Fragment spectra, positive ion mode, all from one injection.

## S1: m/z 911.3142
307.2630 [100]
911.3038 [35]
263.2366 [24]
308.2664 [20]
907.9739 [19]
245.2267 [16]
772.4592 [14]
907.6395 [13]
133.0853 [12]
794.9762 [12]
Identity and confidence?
No confident formula. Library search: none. Eluted at 698 s.

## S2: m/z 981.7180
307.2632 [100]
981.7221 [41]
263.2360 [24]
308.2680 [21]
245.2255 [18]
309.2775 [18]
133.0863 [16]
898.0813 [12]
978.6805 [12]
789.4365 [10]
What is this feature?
By mass alone: 133.0863 C6H13O3+. No confident formula. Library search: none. Eluted at 693 s.

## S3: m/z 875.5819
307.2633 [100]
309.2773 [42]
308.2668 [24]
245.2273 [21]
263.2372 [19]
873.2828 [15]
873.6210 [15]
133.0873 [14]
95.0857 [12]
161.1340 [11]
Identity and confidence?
By mass alone: 95.0857 C7H11+. No confident formula. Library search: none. Eluted at 694 s.

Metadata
Source given for the study: food metagenome
Instrument: maXis
Sample: method: C18 reverse phase, positive ESI, maXis Impact HD; extract: ethanol-water; material: beverage
Title: GFOP - Food - Plate1-26;28
Repository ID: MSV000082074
